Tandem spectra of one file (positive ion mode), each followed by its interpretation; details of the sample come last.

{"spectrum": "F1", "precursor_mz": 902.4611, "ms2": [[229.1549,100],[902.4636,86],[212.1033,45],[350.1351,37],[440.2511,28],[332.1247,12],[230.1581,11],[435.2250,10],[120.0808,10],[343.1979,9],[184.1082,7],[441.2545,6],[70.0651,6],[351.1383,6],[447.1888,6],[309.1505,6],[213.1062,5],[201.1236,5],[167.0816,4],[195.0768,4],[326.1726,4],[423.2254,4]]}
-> [M+H]+ of C42H63N9O13; a weak lead is CCC(C)C(NC(=O)C1CCCN1C(=O)C(CC(N)=O)NC(=O)C1CCCN1C(=O)C(NC(=O)C(CC(=O)O)NC(=O)C(CO)NC(=O)C(N)Cc1ccccc1)C(C)CC)C(=O)O or something close to it. Likely class: Peptidomimetics. RT = 335 s.
Candidates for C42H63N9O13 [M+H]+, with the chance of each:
- CCC(C)C(NC(=O)C1CCCN1C(=O)C(CC(N)=O)NC(=O)C1CCCN1C(=O)C(NC(=O)C(CC(=O)O)NC(=O)C(CO)NC(=O)C(N)Cc1ccccc1)C(C)CC)C(=O)O: 15%
- none of these: 85%
Peak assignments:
- 70.0651 = C4H8N+
- 120.0808 = C8H10N+
- 167.0816 = C8H11N2O2+
- 184.1082 = C8H14N3O2+
- 201.1236 = C9H17N2O3+
- 212.1033 = C9H14N3O3+
- 229.1549 = C11H21N2O3+
- 309.1505 = C9H21N6O6+
- 902.4636 = C42H64N9O13+ (precursor)

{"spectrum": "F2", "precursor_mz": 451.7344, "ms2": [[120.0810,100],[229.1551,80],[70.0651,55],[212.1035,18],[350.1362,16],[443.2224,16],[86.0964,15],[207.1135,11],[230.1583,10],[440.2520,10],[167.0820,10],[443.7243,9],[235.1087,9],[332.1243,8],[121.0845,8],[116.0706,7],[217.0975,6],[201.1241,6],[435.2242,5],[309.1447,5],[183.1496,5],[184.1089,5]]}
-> By mass alone: 120.0810 C8H10N+, 116.0706 C5H10NO2+, 86.0964 C5H12N+, 70.0651 C4H8N+. Often a marker: 120.0810 (phenylalanine immonium), 70.0651 (proline immonium); isomers are possible. No formula scored well. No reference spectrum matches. RT = 337 s

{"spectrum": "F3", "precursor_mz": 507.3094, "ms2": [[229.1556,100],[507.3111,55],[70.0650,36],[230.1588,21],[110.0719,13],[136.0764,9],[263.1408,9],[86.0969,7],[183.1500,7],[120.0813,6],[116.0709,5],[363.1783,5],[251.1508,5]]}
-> Best ion formula, uncertain: C26H41N4O6+. What was isolated is the M+2 isotope of that ion. RT = 341 s

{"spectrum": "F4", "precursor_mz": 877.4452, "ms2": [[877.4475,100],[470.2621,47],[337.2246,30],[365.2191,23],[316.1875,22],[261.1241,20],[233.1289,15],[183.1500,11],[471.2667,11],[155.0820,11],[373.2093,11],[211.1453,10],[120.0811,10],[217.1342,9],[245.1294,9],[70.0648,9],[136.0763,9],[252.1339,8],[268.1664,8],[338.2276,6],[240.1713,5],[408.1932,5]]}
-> C44H61N8O11+; most likely C44H60N8O11 as [M+H]+. No structure assigned. RT = 341 s.
Peak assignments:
- 70.0648 = C4H8N+
- 120.0811 = C8H10N+
- 136.0763 = C8H10NO+
- 155.0820 = C7H11N2O2+
- 233.1289 = C13H17N2O2+
- 252.1339 = C12H18N3O3+
- 268.1664 = C15H24O4+•
- 373.2093 = C17H25N8O2+
- 877.4475 = C44H61N8O11+ (precursor)

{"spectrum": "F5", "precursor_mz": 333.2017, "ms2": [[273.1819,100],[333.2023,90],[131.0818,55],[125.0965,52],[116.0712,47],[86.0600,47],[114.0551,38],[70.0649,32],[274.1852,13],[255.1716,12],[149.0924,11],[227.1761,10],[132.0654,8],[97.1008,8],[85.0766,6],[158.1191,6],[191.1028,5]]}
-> C15H29N2O6+; most likely C15H28N2O6 as [M+H]+. No structure assigned. Likely class: Carboxylic acids and derivatives. RT = 345 s.
Peak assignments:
- 70.0649 = C4H8N+
- 85.0766 = C4H9N2+
- 86.0600 = C4H8NO+
- 97.1008 = C7H13+
- 114.0551 = C5H8NO2+
- 116.0712 = C5H10NO2+
- 125.0965 = C8H13O+
- 131.0818 = C5H11N2O2+
- 132.0654 = C5H10NO3+
- 149.0924 = C5H13N2O3+
- 191.1028 = C7H15N2O4+
- 333.2023 = C15H29N2O6+ (precursor)

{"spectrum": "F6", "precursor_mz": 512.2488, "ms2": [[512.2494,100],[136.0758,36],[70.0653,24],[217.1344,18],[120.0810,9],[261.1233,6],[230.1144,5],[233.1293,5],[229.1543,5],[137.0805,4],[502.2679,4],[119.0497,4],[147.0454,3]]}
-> By mass alone: 136.0758 C8H10NO+, 120.0810 C8H10N+, 70.0653 C4H8N+. Often a marker: 136.0758 (tyrosine immonium), 120.0810 (phenylalanine immonium), 70.0653 (proline immonium); isomers are possible. No formula scored well. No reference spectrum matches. RT = 347 s

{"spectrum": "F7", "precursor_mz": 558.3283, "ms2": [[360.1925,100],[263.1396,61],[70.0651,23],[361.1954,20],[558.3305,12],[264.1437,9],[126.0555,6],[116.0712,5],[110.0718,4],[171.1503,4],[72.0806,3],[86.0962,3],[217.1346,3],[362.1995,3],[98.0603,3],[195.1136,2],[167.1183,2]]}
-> [M+H]+ of C29H43N5O6; probably CC(C)C(N)C(=O)NC(C(=O)N1CCCC1C(=O)N1CCCC1C(=O)NC(Cc1ccccc1)C(=O)O)C(C)C or a near isomer. Likely class: Polypeptides. RT = 347 s.
Candidates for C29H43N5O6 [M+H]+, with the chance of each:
- CC(C)C(N)C(=O)NC(C(=O)N1CCCC1C(=O)N1CCCC1C(=O)NC(Cc1ccccc1)C(=O)O)C(C)C: 79%
- none of these: 21%
Peak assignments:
- 70.0651 = C4H8N+
- 116.0712 = C5H10NO2+
- 126.0555 = C6H8NO2+
- 263.1396 = C14H19N2O3+
- 558.3305 = C29H44N5O6+ (precursor)

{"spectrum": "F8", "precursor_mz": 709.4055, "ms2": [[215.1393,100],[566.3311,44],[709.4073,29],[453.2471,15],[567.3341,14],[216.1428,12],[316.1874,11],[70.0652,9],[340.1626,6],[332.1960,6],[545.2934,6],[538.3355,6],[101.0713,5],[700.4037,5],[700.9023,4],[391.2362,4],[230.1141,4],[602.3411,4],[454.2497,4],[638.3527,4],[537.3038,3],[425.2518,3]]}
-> By mass alone: 101.0713 C4H9N2O+, 70.0652 C4H8N+. No formula scored well. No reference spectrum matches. RT = 348 s

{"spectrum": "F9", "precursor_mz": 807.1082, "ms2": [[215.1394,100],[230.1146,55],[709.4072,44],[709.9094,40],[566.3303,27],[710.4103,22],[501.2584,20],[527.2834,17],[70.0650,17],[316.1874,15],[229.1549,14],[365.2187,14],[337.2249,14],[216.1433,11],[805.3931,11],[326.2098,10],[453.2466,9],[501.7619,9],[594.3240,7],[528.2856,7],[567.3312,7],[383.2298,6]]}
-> By mass alone: 70.0650 C4H8N+. Often a marker: 70.0650 (proline immonium); isomers are possible. No formula scored well. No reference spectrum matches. RT = 350 s

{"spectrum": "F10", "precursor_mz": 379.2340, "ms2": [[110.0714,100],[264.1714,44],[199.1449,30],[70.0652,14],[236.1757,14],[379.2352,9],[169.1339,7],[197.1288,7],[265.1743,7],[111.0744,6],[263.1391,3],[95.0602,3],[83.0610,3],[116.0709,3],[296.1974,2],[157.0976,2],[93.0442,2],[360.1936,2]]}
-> C19H31N4O4+; most likely C19H30N4O4 as [M+H]+. No structure assigned. Likely class: Carboxylic acids and derivatives. RT = 355 s.
Candidates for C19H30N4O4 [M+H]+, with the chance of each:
- CCCCCCCC(=O)NC(Cc1cnc[nH]1)C(=O)N1CCCC1C(=O)O (in silico): 19%
- none of these: 81%
Peak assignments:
- 70.0652 = C4H8N+
- 110.0714 = C5H8N3+
- 169.1339 = C9H17N2O+
- 197.1288 = C10H17N2O2+
- 236.1757 = C13H22N3O+
- 264.1714 = C16H24O3+•
- 379.2352 = C19H31N4O4+ (precursor)

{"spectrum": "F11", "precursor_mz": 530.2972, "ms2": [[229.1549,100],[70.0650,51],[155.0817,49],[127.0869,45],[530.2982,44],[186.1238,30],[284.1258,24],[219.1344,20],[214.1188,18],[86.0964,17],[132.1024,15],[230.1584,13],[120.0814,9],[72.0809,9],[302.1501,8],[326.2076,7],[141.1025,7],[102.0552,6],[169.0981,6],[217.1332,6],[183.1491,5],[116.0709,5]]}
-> [M+H]+ of C27H39N5O6; a weak lead is CCC(C)C(NC(=O)C1CCCN1C(=O)C(Cc1ccccc1)NC(=O)C1CCCN1C(=O)CN)C(=O)O or something close to it. Likely class: Polypeptides. RT = 357 s.
Candidates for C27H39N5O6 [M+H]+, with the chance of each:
- CCC(C)C(NC(=O)C1CCCN1C(=O)C(Cc1ccccc1)NC(=O)C1CCCN1C(=O)CN)C(=O)O: 41%
- CC(C)CC(NC(=O)C1CCCN1C(=O)C(Cc1ccccc1)NC(=O)C1CCCN1C(=O)CN)C(=O)O: 18%
- none of these: 41%
Peak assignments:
- 70.0650 = C4H8N+
- 72.0809 = C4H10N+
- 86.0964 = C5H12N+
- 102.0552 = C4H8NO2+
- 116.0709 = C5H10NO2+
- 120.0814 = C8H10N+
- 127.0869 = C6H11N2O+
- 132.1024 = C6H14NO2+
- 141.1025 = C7H13N2O+
- 155.0817 = C7H11N2O2+
- 183.1491 = C10H19N2O+
- 186.1238 = C8H16N3O2+
- 214.1188 = C9H16N3O3+
- 217.1332 = C13H17N2O+
- 219.1344 = C9H19N2O4+
- 229.1549 = C11H21N2O3+
- 302.1501 = C16H20N3O3+
- 326.2076 = C16H28N3O4+
- 530.2982 = C27H40N5O6+ (precursor)

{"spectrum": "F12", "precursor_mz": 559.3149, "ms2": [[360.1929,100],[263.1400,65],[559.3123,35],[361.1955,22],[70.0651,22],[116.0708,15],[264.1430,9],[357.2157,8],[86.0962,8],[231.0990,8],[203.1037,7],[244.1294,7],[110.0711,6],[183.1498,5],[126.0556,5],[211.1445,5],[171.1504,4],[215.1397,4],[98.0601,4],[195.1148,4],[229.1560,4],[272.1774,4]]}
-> By mass alone: 116.0708 C5H10NO2+, 110.0711 C5H8N3+, 86.0962 C5H12N+, 70.0651 C4H8N+. Often a marker: 70.0651 (proline immonium); isomers are possible. No formula scored well. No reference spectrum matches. RT = 358 s

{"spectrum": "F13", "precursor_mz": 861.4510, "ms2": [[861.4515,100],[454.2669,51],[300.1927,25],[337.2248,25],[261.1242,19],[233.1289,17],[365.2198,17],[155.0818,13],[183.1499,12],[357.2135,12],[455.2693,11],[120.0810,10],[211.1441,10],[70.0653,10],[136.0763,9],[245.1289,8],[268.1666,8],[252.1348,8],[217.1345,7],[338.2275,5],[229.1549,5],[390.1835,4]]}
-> Best ion formula, uncertain: C44H61N8O10+. RT = 359 s.
Peak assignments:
- 70.0653 = C4H8N+
- 120.0810 = C8H10N+
- 136.0763 = C8H10NO+
- 155.0818 = C7H11N2O2+
- 211.1441 = C11H19N2O2+
- 229.1549 = C11H21N2O3+
- 233.1289 = C13H17N2O2+
- 245.1289 = C14H17N2O2+
- 252.1348 = C12H18N3O3+
- 300.1927 = C15H22N7+
- 365.2198 = C19H25N8+
- 861.4515 = C44H61N8O10+ (precursor)

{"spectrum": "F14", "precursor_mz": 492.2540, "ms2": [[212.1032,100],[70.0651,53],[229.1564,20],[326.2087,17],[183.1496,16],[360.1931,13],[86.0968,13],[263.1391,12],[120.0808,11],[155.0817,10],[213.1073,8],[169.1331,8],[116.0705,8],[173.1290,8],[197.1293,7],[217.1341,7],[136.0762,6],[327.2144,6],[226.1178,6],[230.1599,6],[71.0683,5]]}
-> By mass alone: 169.1331 C9H17N2O+, 155.0817 C7H11N2O2+, 120.0808 C8H10N+, 116.0705 C5H10NO2+, 86.0968 C5H12N+, 70.0651 C4H8N+. Often a marker: 70.0651 (proline immonium); isomers are possible. No formula scored well. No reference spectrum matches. RT = 360 s

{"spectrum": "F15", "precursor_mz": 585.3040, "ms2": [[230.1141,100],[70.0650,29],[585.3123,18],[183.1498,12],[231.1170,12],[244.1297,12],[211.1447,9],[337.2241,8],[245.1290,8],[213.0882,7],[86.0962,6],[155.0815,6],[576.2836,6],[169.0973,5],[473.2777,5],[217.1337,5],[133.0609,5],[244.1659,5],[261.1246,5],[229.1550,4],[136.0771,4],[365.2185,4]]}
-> By mass alone: 169.0973 C8H13N2O2+, 155.0815 C7H11N2O2+, 86.0962 C5H12N+, 70.0650 C4H8N+. Often a marker: 70.0650 (proline immonium); isomers are possible. No formula scored well. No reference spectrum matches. RT = 361 s

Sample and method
Organism or sample type: Burkholderia
Instrument: impact
Sample: strain: Burkholderia cenocepacia K56-2; medium: LB; extract: solid-phase extraction; time: 24 h
Study: Burkholderia trimethoprim LB
MassIVE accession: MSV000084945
